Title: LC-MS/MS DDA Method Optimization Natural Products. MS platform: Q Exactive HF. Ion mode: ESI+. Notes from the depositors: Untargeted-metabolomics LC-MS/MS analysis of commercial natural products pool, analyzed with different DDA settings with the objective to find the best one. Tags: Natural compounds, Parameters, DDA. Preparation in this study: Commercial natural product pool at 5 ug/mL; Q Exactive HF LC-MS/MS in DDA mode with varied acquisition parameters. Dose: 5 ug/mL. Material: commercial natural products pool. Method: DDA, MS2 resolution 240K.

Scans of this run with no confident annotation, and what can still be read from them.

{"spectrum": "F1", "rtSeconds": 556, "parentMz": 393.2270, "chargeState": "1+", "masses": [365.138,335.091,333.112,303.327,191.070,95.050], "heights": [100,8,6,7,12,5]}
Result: The ion is C22H33O6+. A better scan would help confirm this. Some main peaks are unassigned, so the spectrum may be mixed.

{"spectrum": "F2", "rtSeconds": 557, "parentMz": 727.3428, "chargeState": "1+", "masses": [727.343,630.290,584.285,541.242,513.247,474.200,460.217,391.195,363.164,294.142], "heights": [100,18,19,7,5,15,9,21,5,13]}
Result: [M+Na]+ of C37H48N6O8; a weak lead is Antibiotic A-54556B, CC=CC=CC=CC(=O)NC(Cc1ccccc1)C(=O)NC1COC(=O)C2CCCN2C(=O)C(C)NC(=O)C(C)N(C)C(=O)C2CCCN2C1=O or something close to it. Estimated probability 0.62.
Annotated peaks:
- 294.142: C12H21N3NaO4+
- 363.164: C15H24N4NaO5+
- 460.217: C20H31N5NaO6+
- 584.285: C31H39N5NaO5+
- 630.290: C32H41N5NaO7+
- 727.343: precursor
Ranked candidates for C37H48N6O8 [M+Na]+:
- Antibiotic A-54556B, CC=CC=CC=CC(=O)NC(Cc1ccccc1)C(=O)NC1COC(=O)C2CCCN2C(=O)C(C)NC(=O)C(C)N(C)C(=O)C2CCCN2C1=O: 0.62
- none of these: 0.38

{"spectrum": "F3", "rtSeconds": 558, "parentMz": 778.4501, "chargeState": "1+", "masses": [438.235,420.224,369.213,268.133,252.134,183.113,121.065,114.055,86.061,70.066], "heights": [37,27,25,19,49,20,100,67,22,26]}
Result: Low-mass fragments fit 121.065 C8H9O+, 114.055 C5H8NO2+, 86.061 C4H8NO+.

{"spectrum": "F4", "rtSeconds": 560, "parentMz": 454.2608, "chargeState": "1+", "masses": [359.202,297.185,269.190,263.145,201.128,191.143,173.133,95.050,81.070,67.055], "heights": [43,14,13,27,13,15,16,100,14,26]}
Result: Low-mass fragments fit 173.133 C13H17+, 95.050 C6H7O+.

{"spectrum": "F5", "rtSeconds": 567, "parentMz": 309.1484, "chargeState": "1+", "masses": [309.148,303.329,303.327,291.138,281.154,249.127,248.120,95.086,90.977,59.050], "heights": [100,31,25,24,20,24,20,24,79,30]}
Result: Tentative composition C20H21O3+. Estimated probability 0.80.
Annotated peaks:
- 59.050: C3H7O+
- 95.086: C7H11+
- 248.120: C18H16O+•
- 249.127: C18H17O+
- 281.154: C19H21O2+
- 291.138: C20H19O2+
- 309.148: precursor

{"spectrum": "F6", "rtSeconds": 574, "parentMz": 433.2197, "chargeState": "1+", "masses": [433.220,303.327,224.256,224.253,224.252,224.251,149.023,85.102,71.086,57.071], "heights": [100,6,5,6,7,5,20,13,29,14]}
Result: Tentative composition C22H34NaO7+. Estimated probability 0.57.
Annotated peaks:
- 57.071: C4H9+
- 71.086: C5H11+
- 85.102: C6H13+
- 149.023: C8H5O3+
- 433.220: precursor

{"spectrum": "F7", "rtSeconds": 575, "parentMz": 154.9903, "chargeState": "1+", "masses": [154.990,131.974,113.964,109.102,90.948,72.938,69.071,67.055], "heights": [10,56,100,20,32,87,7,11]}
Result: Reads as inorganic or metal-containing ion. Estimated probability 0.80.

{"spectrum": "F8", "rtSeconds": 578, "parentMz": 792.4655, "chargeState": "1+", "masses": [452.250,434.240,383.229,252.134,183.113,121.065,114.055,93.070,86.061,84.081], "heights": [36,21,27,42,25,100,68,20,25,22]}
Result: Low-mass fragments fit 121.065 C8H9O+, 114.055 C5H8NO2+, 93.070 C7H9+, 86.061 C4H8NO+.

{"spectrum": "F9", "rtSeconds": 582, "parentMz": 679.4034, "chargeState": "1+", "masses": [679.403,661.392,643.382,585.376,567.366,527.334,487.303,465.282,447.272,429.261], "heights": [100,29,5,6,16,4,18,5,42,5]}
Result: [M+Na]+ of C35H60O11; a weak lead is Monensin B, COC(C(C)C(=O)O)C(C)C1OC2(CCC(C)(C3CCC(C)(C4OC(C5OC(O)(CO)C(C)CC5C)CC4C)O3)O2)CC(O)C1C or something close to it. Estimated probability 0.52.
Annotated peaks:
- 429.261: C24H38NaO5+
- 447.272: C24H40NaO6+
- 465.282: C24H42NaO7+
- 487.303: C27H44NaO6+
- 527.334: C30H48NaO6+
- 585.376: C33H54NaO7+
- 661.392: C35H58NaO10+
- 679.403: precursor
Ranked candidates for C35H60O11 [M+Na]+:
- Monensin B, COC(C(C)C(=O)O)C(C)C1OC2(CCC(C)(C3CCC(C)(C4OC(C5OC(O)(CO)C(C)CC5C)CC4C)O3)O2)CC(O)C1C: 0.25
- none of these: 0.75

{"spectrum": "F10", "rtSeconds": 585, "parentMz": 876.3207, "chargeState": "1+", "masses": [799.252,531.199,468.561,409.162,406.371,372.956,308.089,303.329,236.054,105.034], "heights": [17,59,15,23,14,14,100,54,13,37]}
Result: Likely formula C47H51NO14 ([M+Na]+, ion C47H51NNaO14+).

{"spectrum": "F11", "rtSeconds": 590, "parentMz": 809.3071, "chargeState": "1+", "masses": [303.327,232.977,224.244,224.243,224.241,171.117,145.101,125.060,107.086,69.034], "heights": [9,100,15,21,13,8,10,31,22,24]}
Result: Tentative composition C41H55Cl2O12+. A better scan would help confirm this. Estimated probability 0.78.
Annotated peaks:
- 69.034: C4H5O+
- 107.086: C8H11+
- 125.060: C7H9O2+
- 145.101: C11H13+
- 171.117: C13H15+
- 232.977: C9H7Cl2O3+
Ranked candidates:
- CCc1c(Cl)c(O)c(Cl)c(O)c1C(=O)OC1C(C)OC(OCC2=CC=CCC(O)C(C)=CC(CC)C(O)C(C)=CC(C)=CCC(C(C)O)OC2=O)C(OC)C1O as [M+H-H2O]+: 0.25
- CCc1c(Cl)c(O)c(Cl)c(O)c1C(=O)OC1C(C)OC(OCC2=CC=CCC(O)C(C)=CC(CC)C=C(C)C=C(C)C3CC(OC2=O)C(C)O3)C(OC)C1O as [M+H]+: 0.07
- none of these: 0.68

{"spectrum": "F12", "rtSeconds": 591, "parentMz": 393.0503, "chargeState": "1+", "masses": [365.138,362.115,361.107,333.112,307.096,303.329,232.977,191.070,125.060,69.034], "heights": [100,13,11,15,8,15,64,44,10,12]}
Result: Tentative composition C16H19Cl2O7+. A better scan would help confirm this.

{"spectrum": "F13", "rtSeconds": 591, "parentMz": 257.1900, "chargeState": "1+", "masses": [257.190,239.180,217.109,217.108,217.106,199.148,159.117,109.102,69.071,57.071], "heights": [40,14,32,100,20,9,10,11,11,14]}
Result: Tentative composition C18H25O+.

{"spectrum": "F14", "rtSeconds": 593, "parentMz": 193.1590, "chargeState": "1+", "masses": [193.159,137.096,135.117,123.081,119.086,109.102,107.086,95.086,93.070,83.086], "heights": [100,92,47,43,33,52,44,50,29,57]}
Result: Likely formula C13H20O ([M+H]+, ion C13H21O+). Estimated probability 0.80.
Annotated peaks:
- 83.086: C6H11+
- 93.070: C7H9+
- 95.086: C7H11+
- 107.086: C8H11+
- 109.102: C8H13+
- 119.086: C9H11+
- 123.081: C8H11O+
- 135.117: C10H15+
- 137.096: C9H13O+
- 193.159: precursor
Ranked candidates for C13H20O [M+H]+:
- beta-ionone, CC(=O)C=CC1=C(C)CCCC1(C)C: 0.29
- 2-methyl-3-(2,6,6-trimethylcyclohex-2-en-1-yl)prop-2-enal, CC(C=O)=CC1C(C)=CCCC1(C)C: 0.04
- 3a,6-dimethyl-6a-propan-2-yl-3,4-dihydro-1H-pentalen-2-one, CC1=CCC2(C)CC(=O)CC12C(C)C: 0.04
- CC(C)=C1CCC2(C)CC(=O)CC12C: 0.03
- none of these: 0.60

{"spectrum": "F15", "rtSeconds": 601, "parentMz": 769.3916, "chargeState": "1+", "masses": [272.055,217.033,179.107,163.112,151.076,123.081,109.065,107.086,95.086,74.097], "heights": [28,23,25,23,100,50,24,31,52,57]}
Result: [M+H]+ of C41H56N2O12; a weak lead is CCCNCc1c2c(O)c3c(O)c(C)c4c(c3c1O)C(=O)C(C)(OC=CC(OC)C(C)C(OC(C)=O)C(C)C(O)C(C)C(O)C(C)C=CC=C(C)C(=O)N2)O4 or something close to it. Estimated probability 0.52.
Annotated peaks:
- 74.097: C4H12N+
- 95.086: C7H11+
- 107.086: C8H11+
- 109.065: C7H9O+
- 123.081: C8H11O+
- 151.076: C9H11O2+
- 163.112: C11H15O+
- 179.107: C11H15O2+
- 272.055: C14H10NO5+
Ranked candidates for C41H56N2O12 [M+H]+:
- CCN(CC)C(=O)COc1cc2c(O)c3c(O)c(C)c4c(c13)C(=O)C(C)(OC=CC(OC)C(C)C(O)C(C)C(O)C(C)C(O)C(C)C=CC=C(C)C(=O)N2)O4: 0.29
- CCCNCc1c2c(O)c3c(O)c(C)c4c(c3c1O)C(=O)C(C)(OC=CC(OC)C(C)C(OC(C)=O)C(C)C(O)C(C)C(O)C(C)C=CC=C(C)C(=O)N2)O4: 0.07
- none of these: 0.64

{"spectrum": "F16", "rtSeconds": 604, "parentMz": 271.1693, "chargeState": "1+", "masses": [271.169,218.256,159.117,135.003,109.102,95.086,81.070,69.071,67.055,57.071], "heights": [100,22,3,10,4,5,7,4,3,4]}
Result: The ion is C18H23O2+. Estimated probability 1.00.
Annotated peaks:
- 57.071: C4H9+
- 67.055: C5H7+
- 69.071: C5H9+
- 81.070: C6H9+
- 95.086: C7H11+
- 109.102: C8H13+
- 159.117: C12H15+
- 271.169: precursor
Ranked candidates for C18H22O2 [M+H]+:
- Estrone, CC12CCC3c4ccc(O)cc4CCC3C1CCC2=O: 0.15
- none of these: 0.85

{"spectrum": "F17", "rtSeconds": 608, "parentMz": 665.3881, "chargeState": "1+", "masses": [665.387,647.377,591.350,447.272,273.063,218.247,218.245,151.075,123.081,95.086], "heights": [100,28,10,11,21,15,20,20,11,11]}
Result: [M+Na]+ of C34H58O11; a weak lead is 3-O-Demethylmonensin B, CC1CC(C)C(O)(CO)OC1C1CC(C)C(C2(C)CCC(C3(C)CCC4(CC(O)C(C)C(C(C)C(O)C(C)C(=O)O)O4)O3)O2)O1 or something close to it. A better scan would help confirm this. Estimated probability 0.50.
Annotated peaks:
- 95.086: C7H11+
- 123.081: C8H11O+
- 151.075: C9H11O2+
- 447.272: C24H40NaO6+
- 591.350: C31H52NaO9+
- 647.377: C34H56NaO10+
- 665.387: precursor
Ranked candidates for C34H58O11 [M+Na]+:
- 3-O-Demethylmonensin B, CC1CC(C)C(O)(CO)OC1C1CC(C)C(C2(C)CCC(C3(C)CCC4(CC(O)C(C)C(C(C)C(O)C(C)C(=O)O)O4)O3)O2)O1: 0.25
- none of these: 0.75

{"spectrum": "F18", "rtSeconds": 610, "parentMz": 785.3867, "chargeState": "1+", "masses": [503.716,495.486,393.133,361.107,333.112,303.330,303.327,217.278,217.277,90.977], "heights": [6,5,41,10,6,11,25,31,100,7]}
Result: Tentative composition C41H57N2O13+. A better scan would help confirm this. Some main peaks are unassigned, so the spectrum may be mixed.

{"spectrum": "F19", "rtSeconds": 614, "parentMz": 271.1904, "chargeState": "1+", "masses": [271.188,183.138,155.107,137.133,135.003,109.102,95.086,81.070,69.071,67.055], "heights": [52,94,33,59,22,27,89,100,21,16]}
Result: Low-mass fragments fit 155.107 C9H15O2+, 137.133 C10H17+, 109.102 C8H13+, 95.086 C7H11+.

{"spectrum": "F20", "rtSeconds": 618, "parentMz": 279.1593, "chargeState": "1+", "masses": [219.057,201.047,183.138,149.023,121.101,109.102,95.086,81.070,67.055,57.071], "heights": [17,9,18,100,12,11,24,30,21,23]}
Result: [M+H]+ of C16H22O4; a weak lead is Dibutyl phthalate, CCCCOC(=O)c1ccccc1C(=O)OCCCC or something close to it. Estimated probability 0.65.
Annotated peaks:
- 57.071: C4H9+
- 67.055: C5H7+
- 81.070: C6H9+
- 95.086: C7H11+
- 109.102: C8H13+
- 121.101: C9H13+
- 149.023: C8H5O3+
- 183.138: C11H19O2+
Ranked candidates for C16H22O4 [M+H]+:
- Dibutyl phthalate, CCCCOC(=O)c1ccccc1C(=O)OCCCC: 0.65
- Diisobutyl phthalate, CC(C)COC(=O)c1ccccc1C(=O)OCC(C)C: 0.06
- none of these: 0.29

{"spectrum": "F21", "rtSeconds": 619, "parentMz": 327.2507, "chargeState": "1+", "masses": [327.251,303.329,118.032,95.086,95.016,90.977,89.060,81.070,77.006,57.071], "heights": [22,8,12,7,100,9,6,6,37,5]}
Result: Low-mass fragments fit 95.086 C7H11+, 89.060 C4H9O2+.

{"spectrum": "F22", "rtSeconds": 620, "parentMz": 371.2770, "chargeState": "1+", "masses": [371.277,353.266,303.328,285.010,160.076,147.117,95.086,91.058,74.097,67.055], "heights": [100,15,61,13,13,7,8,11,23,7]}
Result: Precursor loses H2O to 353.266. Low-mass fragments fit 147.117 C11H15+, 95.086 C7H11+.

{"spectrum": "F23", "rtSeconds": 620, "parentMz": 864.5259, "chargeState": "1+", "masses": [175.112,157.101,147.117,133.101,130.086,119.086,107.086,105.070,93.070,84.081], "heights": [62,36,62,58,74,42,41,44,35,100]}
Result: Tentative composition C50H74NO11+. Estimated probability 0.69.
Annotated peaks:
- 84.081: C5H10N+
- 93.070: C7H9+
- 105.070: C8H9+
- 107.086: C8H11+
- 119.086: C9H11+
- 130.086: C6H12NO2+
- 133.101: C10H13+
- 147.117: C11H15+
- 157.101: C12H13+
- 175.112: C12H15O+
Ranked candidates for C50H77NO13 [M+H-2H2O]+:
- COC1CC(CC(C)C2CC(=O)C(C)C=C(C)C(O)C(OC)C(=O)C(C)CC(C)C=CC=CC=C(C)C(O)CC3CCC(C)C(O)(O3)C(=O)C(=O)N3CCCCC3C(=O)O2)CCC1O: 0.17
- 41-O-demethylrapamycin, COC1CC2CCC(C)C(O)(O2)C(=O)C(=O)N2CCCCC2C(=O)OC(C(C)CC2CCC(O)C(O)C2)CC(=O)C(C)C=C(C)C(O)C(OC)C(=O)C(C)CC(C)C=CC=CC=C1C: 0.03
- none of these: 0.80

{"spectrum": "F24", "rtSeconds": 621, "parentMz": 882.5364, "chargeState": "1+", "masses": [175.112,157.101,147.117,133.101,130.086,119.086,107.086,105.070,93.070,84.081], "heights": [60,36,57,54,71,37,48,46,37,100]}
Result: Tentative composition C50H76NO12+. Estimated probability 0.81.
Annotated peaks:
- 84.081: C5H10N+
- 93.070: C7H9+
- 105.070: C8H9+
- 107.086: C8H11+
- 119.086: C9H11+
- 130.086: C6H12NO2+
- 133.101: C10H13+
- 147.117: C11H15+
- 157.101: C12H13+
- 175.112: C12H15O+
Ranked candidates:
- COC1CC(CC(C)C2CC(=O)C(C)=CC(C)C(O)C(OC)C(=O)C(C)CC(C)C=CC=CC=C(C)C(O)CC3CCC(C)C(O)(O3)C(=O)C(=O)N3CCCCC3C(=O)O2)CCC1O as [M+H-H2O]+: 0.18
- COC1CC(CC(C)C2CC(=O)C(C)C=C(C)C(O)C(OC)C(=O)C(C)CC(C)C=CC=CC=C(C)C=CC3CCC(C)C(O)(O3)C(=O)C(=O)N3CCCCC3C(=O)O2)CCC1O as [M+H]+: 0.05
- 41-O-demethylrapamycin, COC1CC2CCC(C)C(O)(O2)C(=O)C(=O)N2CCCCC2C(=O)OC(C(C)CC2CCC(O)C(O)C2)CC(=O)C(C)C=C(C)C(O)C(OC)C(=O)C(C)CC(C)C=CC=CC=C1C as [M+H-H2O]+: 0.03
- none of these: 0.74

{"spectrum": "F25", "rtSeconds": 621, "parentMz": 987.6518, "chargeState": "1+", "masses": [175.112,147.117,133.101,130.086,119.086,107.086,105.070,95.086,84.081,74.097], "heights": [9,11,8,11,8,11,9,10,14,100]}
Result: [M+NH4]+ of C55H87NO13; a weak lead is CCOC1CCC(CC(C)C2CC(=O)C(C)C=C(C)C(OCC)C(OC)C(=O)C(C)CC(C)C=CC=CC=C(C)C(OC)CC3CCC(C)C(O)(O3)C(=O)C(=O)N3CCCCC3C(=O)O2)CC1OC or something close to it. Estimated probability 0.52.
Annotated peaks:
- 74.097: C4H12N+
- 84.081: C5H10N+
- 95.086: C7H11+
- 105.070: C8H9+
- 107.086: C8H11+
- 119.086: C9H11+
- 130.086: C6H12NO2+
- 133.101: C10H13+
- 147.117: C11H15+
- 175.112: C12H15O+
Ranked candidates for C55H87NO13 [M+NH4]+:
- CCCCOC1CCC(CC(C)C2CC(=O)C(C)C=C(C)C(O)C(OC)C(=O)C(C)CC(C)C=CC=CC=C(C)C(OC)CC3CCC(C)C(O)(O3)C(=O)C(=O)N3CCCCC3C(=O)O2)CC1OC: 0.06
- CCOC1CCC(CC(C)C2CC(=O)C(C)C=C(C)C(OCC)C(OC)C(=O)C(C)CC(C)C=CC=CC=C(C)C(OC)CC3CCC(C)C(O)(O3)C(=O)C(=O)N3CCCCC3C(=O)O2)CC1OC: 0.06
- C=C1C(C)CC(C)C=CC=CC=C(C)C(OC)CC2CCC(C)C(O)(O2)C(=O)C(=O)N2CCCCC2C(=O)OC(C(C)CC2CCC(OCCOC)C(OC)C2)CC(=O)C(C)C=C(C)C(O)C1OC: 0.05
- CCCOC1CCC(CC(C)C2CC(=O)C(C)C=C(C)C(OC)C(OC)C(=O)C(C)CC(C)C=CC=CC=C(C)C(OC)CC3CCC(C)C(O)(O3)C(=O)C(=O)N3CCCCC3C(=O)O2)CC1OC: 0.04
- none of these: 0.79

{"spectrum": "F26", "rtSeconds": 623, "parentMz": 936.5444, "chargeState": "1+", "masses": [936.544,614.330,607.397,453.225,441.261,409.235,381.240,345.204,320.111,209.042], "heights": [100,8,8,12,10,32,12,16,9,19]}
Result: Likely Rapamycin, COC1CC2CCC(C)C(O)(O2)C(=O)C(=O)N2CCCCC2C(=O)OC(C(C)CC2CCC(O)C(OC)C2)CC(=O)C(C)C=C(C)C(O)C(OC)C(=O)C(C)CC(C)C=CC=CC=C1C (C51H79NO13, [M+Na]+). Estimated probability 0.71.
Annotated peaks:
- 209.042: C8H10NaO5+
- 320.111: C14H19NNaO6+
- 345.204: C19H30NaO4+
- 381.240: C23H34NaO3+
- 409.235: C24H34NaO4+
- 441.261: C25H38NaO5+
- 453.225: C25H34NaO6+
- 607.397: C36H56NaO6+
- 614.330: C32H49NNaO9+
- 936.544: precursor
Ranked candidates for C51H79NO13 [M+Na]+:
- Rapamycin, COC1CC2CCC(C)C(O)(O2)C(=O)C(=O)N2CCCCC2C(=O)OC(C(C)CC2CCC(O)C(OC)C2)CC(=O)C(C)C=C(C)C(O)C(OC)C(=O)C(C)CC(C)C=CC=CC=C1C: 0.71
- COC1CC2CCC(C)C(OC)(O2)C(=O)C(=O)N2CCCCC2C(=O)OC(C(C)CC2CCC(O)C(OC)C2)CC(=O)C(C)C=C(C)C(O)C(OC)C(=O)C(C)CCC=CC=CC=C1C: 0.04
- COC1CC2CCC(C)C(O)(O2)C(=O)C(=O)N2CCCCC2C(=O)OC(C(C)CC2CCC(O)C(CO)C2)CC(=O)C(C)=CC(C)C(O)C(OC)C(=O)C(C)CC(C)C=CC=CC=C1C: 0.03
- none of these: 0.22

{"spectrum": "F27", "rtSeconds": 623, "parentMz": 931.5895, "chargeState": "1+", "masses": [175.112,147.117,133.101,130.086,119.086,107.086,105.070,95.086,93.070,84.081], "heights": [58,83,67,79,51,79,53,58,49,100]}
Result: Likely Rapamycin, COC1CC2CCC(C)C(O)(O2)C(=O)C(=O)N2CCCCC2C(=O)OC(C(C)CC2CCC(O)C(OC)C2)CC(=O)C(C)C=C(C)C(O)C(OC)C(=O)C(C)CC(C)C=CC=CC=C1C (C51H79NO13, [M+NH4]+). Estimated probability 0.78.
Annotated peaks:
- 84.081: C5H10N+ tetrahydropyridinium (piperidine type)
- 93.070: C7H9+
- 95.086: C7H11+
- 105.070: C8H9+
- 107.086: C8H11+
- 119.086: C9H11+
- 130.086: C6H12NO2+
- 133.101: C10H13+
- 147.117: C11H15+
- 175.112: C12H15O+
Ranked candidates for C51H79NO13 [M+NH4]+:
- Rapamycin, COC1CC2CCC(C)C(O)(O2)C(=O)C(=O)N2CCCCC2C(=O)OC(C(C)CC2CCC(O)C(OC)C2)CC(=O)C(C)C=C(C)C(O)C(OC)C(=O)C(C)CC(C)C=CC=CC=C1C: 0.78
- Seco Rapamycin, COC(CC1CCC(C)C(O)(C(=O)C(=O)N2CCCCC2C(=O)O)O1)C(C)=CC=CC=CC(C)CC(C)C(=O)C(OC)C(O)C(C)=CC(C)C(=O)C=CC(C)CC1CCC(O)C(OC)C1: 0.04
- none of these: 0.18

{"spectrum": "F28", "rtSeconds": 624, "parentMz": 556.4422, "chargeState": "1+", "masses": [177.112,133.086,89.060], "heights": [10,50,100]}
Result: Likely Octaethylene glycol monododecyl ether, CCCCCCCCCCCCOCCOCCOCCOCCOCCOCCOCCOCCO or a close isomer (C28H58O9, [M+NH4]+). Estimated probability 0.71.
Annotated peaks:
- 89.060: C4H9O2+
- 133.086: C6H13O3+
- 177.112: C8H17O4+
Ranked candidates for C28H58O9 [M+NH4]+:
- Octaethylene glycol monododecyl ether, CCCCCCCCCCCCOCCOCCOCCOCCOCCOCCOCCOCCO: 0.71
- none of these: 0.29

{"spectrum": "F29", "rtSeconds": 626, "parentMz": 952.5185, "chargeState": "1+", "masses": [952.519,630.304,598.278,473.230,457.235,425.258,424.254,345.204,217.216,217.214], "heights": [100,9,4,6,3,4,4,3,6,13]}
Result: Tentative composition C51H79KNO13+. A better scan would help confirm this. Estimated probability 0.84.
Annotated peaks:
- 217.216: C13H29O2+
- 345.204: C16H34KO5+
- 424.254: C19H38NO9+
- 425.258: C26H35NO4+•
- 457.235: C25H38KO5+
- 473.230: C25H38KO6+
- 598.278: C31H45KNO8+
- 630.304: C32H49KNO9+
- 952.519: precursor

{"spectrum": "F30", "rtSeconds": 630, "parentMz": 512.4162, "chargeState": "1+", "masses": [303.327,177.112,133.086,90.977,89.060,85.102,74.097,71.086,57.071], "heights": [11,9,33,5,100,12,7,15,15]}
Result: [M+NH4]+ of C26H54O8; a weak lead is Dodecylheptaglycol, CCCCCCCCCCCCOCCOCCOCCOCCOCCOCCOCCO or something close to it. Estimated probability 0.51.
Annotated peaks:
- 57.071: C4H9+
- 71.086: C5H11+
- 85.102: C6H13+
- 89.060: C4H9O2+
- 133.086: C6H13O3+
- 177.112: C8H17O4+
Ranked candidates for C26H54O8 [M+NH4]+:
- Dodecylheptaglycol, CCCCCCCCCCCCOCCOCCOCCOCCOCCOCCOCCO: 0.51
- none of these: 0.49

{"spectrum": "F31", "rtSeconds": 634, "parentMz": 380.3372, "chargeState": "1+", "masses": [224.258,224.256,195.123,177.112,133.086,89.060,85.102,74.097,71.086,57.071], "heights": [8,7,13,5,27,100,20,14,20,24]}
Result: Likely 3,6,9,12-Tetraoxatetracosan-1-ol, CCCCCCCCCCCCOCCOCCOCCOCCO or a close isomer (C20H42O5, [M+NH4]+). Estimated probability 0.77.
Annotated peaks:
- 57.071: C4H9+
- 71.086: C5H11+
- 85.102: C6H13+
- 195.123: C8H19O5+
Ranked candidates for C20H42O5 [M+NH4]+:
- 3,6,9,12-Tetraoxatetracosan-1-ol, CCCCCCCCCCCCOCCOCCOCCOCCO: 0.77
- 2-[2-[2-[2-(5-methylundecoxy)ethoxy]ethoxy]ethoxy]ethanol, CCCCCCC(C)CCCCOCCOCCOCCOCCO: 0.05
- none of these: 0.18

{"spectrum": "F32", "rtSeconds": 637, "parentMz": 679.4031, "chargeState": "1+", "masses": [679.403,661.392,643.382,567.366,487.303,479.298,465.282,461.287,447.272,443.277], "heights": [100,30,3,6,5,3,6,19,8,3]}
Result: [M+Na]+ of C35H60O11; a weak lead is 2-Demethylmonensin A, CCC1(C2OC(C3OC(O)(CO)C(C)CC3C)CC2C)CCC(C2(C)CCC3(CC(O)C(C)C(C(C)C(CC(=O)O)OC)O3)O2)O1 or something close to it. Estimated probability 0.51.
Annotated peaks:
- 443.277: C25H40NaO5+
- 447.272: C24H40NaO6+
- 461.287: C25H42NaO6+
- 465.282: C24H42NaO7+
- 479.298: C25H44NaO7+
- 487.303: C27H44NaO6+
- 661.392: C35H58NaO10+
- 679.403: precursor
Ranked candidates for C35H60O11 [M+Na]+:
- CCC1(C2OC(C3OC(O)(CO)C(C)CC3C)CC2C)CCC(C2(C)CCC3(CC(O)C(C)C(C(C)C(O)C(C)C(=O)O)O3)O2)O1: 0.13
- 2-Demethylmonensin A, CCC1(C2OC(C3OC(O)(CO)C(C)CC3C)CC2C)CCC(C2(C)CCC3(CC(O)C(C)C(C(C)C(CC(=O)O)OC)O3)O2)O1: 0.10
- Monensin B, COC(C(C)C(=O)O)C(C)C1OC2(CCC(C)(C3CCC(C)(C4OC(C5OC(O)(CO)C(C)CC5C)CC4C)O3)O2)CC(O)C1C: 0.09
- none of these: 0.68

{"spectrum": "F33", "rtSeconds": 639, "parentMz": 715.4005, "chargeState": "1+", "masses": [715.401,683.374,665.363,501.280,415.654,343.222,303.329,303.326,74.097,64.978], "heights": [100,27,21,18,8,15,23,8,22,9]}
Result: Precursor loses CH4O to 683.374.

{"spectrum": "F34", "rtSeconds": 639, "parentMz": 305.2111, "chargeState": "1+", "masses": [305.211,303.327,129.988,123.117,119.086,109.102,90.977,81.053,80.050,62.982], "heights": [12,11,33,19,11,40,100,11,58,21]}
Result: Likely formula C19H28O3 ([M+H]+, ion C19H29O3+).
